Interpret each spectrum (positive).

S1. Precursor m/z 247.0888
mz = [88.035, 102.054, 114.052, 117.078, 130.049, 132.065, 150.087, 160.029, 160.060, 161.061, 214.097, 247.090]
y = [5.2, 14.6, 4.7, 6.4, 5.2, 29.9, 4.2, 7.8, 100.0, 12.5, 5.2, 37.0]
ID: Low-mass fragments fit 132.065 C5H10NO3+, 102.054 C4H8NO2+. Retention 28 s.

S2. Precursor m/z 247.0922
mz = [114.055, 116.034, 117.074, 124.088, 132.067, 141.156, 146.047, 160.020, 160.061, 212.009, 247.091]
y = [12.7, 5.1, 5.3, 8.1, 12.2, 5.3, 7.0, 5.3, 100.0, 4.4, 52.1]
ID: Ion formula C9H15N2O6+; adduct and structure open. This scan alone may not settle the call. Retention 30 s.

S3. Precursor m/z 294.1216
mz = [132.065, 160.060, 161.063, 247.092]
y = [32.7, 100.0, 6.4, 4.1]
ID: Low-mass fragments fit 160.060 C6H10NO4+, 132.065 C5H10NO3+. Retention 31 s.

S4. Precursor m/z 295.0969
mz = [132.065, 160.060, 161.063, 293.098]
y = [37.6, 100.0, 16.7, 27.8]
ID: Low-mass fragments fit 160.060 C6H10NO4+, 132.065 C5H10NO3+. Retention 31 s.

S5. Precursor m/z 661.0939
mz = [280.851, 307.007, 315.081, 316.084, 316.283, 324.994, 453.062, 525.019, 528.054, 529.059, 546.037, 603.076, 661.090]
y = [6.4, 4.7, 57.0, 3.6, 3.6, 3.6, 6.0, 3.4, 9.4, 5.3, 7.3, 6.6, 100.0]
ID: Formula candidates: C32H25N2O10S2+ (score 0.11, explains 87%). Retention 44 s.

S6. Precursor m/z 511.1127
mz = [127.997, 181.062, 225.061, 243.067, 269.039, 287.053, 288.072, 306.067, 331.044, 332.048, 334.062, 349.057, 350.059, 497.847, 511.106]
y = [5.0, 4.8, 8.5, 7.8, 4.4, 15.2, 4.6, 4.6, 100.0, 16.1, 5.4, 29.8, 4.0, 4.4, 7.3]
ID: Formula candidates: C20H23N4O10S+ (score 0.14, explains 93%). Retention 46 s.

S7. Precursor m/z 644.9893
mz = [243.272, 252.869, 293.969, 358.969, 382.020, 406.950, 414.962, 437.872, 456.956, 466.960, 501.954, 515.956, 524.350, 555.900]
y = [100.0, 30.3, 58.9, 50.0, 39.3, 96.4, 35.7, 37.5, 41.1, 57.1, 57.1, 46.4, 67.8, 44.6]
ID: Likely inorganic or metal-containing ion. Retention 71 s.

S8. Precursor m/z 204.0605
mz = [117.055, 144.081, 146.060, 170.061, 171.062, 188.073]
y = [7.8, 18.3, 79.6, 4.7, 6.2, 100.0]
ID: Reads as calcium adduct ion (CaC6H16N2OS+). Retention 89 s.

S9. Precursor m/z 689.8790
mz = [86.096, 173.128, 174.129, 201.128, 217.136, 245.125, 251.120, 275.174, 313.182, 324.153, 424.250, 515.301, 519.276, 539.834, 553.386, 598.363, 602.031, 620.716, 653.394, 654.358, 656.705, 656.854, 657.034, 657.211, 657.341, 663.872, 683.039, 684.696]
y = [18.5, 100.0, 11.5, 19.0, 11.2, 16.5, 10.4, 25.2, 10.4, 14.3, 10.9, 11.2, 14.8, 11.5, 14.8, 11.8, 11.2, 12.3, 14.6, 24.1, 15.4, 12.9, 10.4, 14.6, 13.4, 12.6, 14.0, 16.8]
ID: Low-mass fragments fit 173.128 C8H17N2O2+, 86.096 C5H12N+. Retention 178 s.

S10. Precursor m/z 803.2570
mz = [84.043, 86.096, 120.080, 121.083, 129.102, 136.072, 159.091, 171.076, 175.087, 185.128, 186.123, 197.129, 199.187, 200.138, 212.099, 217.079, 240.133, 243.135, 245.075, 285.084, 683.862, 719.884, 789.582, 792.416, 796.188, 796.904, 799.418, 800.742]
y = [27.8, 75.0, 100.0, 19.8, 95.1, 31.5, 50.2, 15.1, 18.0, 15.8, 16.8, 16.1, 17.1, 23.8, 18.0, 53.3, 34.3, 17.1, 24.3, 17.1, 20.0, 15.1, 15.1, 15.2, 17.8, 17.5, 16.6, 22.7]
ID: Low-mass fragments fit 171.076 C7H11N2O3+, 159.091 C10H11N2+, 129.102 C6H13N2O+, 120.080 C8H10N+, 86.096 C5H12N+. Retention 212 s.

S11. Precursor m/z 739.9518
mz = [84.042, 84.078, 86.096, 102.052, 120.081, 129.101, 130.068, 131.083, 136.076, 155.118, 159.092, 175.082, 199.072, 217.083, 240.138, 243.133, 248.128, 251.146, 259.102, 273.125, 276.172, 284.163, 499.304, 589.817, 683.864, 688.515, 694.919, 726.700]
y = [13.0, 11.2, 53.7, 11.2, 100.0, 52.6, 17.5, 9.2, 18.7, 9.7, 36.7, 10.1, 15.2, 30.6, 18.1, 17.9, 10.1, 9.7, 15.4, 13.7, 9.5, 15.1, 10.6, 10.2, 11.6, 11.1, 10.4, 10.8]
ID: Low-mass fragments fit 136.076 C8H10NO+, 120.081 C8H10N+, 86.096 C5H12N+. Retention 213 s.

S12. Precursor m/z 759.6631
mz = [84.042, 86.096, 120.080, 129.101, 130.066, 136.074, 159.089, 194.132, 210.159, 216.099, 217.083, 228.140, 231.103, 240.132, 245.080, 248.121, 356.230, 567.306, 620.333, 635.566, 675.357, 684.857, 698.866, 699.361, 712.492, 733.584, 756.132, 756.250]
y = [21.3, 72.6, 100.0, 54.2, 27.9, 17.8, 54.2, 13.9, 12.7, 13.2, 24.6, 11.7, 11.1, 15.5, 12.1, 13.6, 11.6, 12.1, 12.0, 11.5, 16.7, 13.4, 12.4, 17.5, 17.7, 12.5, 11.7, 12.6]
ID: Low-mass fragments fit 120.080 C8H10N+, 86.096 C5H12N+. Retention 213 s.

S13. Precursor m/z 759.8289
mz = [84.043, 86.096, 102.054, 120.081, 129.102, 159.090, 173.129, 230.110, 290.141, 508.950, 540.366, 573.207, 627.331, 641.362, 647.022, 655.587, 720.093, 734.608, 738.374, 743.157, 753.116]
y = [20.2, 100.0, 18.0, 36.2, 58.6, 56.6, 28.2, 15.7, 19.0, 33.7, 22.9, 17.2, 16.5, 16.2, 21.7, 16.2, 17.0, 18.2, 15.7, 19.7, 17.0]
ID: Low-mass fragments fit 129.102 C6H13N2O+, 102.054 C4H8NO2+, 86.096 C5H12N+. Retention 215 s.

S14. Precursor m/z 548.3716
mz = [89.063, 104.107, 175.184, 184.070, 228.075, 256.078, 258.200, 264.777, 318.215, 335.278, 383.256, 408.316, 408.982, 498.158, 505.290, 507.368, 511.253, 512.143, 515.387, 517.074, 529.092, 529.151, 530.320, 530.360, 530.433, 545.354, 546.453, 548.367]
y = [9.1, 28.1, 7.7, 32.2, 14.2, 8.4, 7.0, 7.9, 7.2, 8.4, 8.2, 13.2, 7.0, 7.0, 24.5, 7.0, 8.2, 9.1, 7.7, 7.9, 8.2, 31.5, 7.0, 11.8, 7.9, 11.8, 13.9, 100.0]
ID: Best ion formula, uncertain: C28H55NO7P+. Retention 272 s.

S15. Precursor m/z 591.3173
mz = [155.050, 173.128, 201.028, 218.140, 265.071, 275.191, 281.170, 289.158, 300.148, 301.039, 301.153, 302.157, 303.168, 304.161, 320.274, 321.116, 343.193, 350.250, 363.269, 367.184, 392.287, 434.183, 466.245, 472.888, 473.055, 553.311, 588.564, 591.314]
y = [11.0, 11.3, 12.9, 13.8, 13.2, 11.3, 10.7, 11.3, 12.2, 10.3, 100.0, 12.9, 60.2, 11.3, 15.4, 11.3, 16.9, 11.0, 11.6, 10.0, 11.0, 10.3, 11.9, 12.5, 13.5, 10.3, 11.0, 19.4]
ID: Best ion formula, uncertain: C33H43N4O6+. Class: Tetrapyrroles and derivatives. Retention 277 s.
Fragment ions: 591.314: C33H43N4O6+ precursor | 466.245: C27H34N2O5+• | 434.183: C25H26N2O5+• | 367.184: C18H27N2O6+ | 343.193: C24H25NO+• | 303.168: C17H23N2O3+ | 301.153: C17H21N2O3+ | 300.148: C20H18N3+ | 289.158: C21H21O+ | 281.170: C11H25N2O6+ | 265.071: C14H9N4O2+ | 218.140: C13H18N2O+• | 173.128: C8H17N2O2+

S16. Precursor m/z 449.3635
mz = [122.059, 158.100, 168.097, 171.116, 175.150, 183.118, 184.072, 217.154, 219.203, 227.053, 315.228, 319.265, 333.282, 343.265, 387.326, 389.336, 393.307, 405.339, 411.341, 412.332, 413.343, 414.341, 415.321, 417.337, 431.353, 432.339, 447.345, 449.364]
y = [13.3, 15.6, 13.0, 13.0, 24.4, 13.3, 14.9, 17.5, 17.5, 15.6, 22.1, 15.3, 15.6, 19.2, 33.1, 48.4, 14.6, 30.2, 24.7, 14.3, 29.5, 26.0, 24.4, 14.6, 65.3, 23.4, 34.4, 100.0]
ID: Precursor loses CH4O to 417.337. Low-mass fragments fit 171.116 C13H15+, 122.059 C7H8NO+. Retention 296 s.

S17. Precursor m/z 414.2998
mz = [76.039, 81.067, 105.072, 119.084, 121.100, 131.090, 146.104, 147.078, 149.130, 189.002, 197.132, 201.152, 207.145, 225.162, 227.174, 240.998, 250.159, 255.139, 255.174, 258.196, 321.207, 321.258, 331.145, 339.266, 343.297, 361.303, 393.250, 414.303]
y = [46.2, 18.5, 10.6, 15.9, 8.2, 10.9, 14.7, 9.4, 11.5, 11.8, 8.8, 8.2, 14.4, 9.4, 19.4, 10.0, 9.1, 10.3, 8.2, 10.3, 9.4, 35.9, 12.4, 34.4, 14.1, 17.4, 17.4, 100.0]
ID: Precursor loses C2H5NO2 to 339.266. Low-mass fragments fit 76.039 C2H6NO2+. Retention 302 s.

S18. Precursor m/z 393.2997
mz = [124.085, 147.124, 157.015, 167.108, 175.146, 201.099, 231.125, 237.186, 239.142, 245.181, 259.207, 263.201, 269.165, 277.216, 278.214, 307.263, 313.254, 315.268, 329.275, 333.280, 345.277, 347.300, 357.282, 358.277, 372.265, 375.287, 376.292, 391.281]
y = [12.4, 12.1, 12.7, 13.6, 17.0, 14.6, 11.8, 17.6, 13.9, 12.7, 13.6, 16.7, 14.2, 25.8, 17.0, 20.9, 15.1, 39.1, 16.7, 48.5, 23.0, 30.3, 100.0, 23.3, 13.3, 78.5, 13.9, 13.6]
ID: Best ion formula, uncertain: C24H41O4+. Retention 303 s.

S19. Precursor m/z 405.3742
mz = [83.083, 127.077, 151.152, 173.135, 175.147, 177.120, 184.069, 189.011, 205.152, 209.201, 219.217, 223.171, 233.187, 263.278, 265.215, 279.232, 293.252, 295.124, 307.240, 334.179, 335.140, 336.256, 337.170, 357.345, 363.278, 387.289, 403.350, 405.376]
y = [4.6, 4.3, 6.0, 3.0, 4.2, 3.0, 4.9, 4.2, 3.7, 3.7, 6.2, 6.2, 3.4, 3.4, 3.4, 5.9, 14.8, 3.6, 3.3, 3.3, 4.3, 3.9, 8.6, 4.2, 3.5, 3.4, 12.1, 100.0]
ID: Unknown. Retention 343 s.

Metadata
Organism: Homo sapiens
Instrument: maXis
Study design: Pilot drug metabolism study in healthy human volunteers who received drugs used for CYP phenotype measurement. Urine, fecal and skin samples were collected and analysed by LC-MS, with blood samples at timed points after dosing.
Data set: DrugMetabolism
Keywords: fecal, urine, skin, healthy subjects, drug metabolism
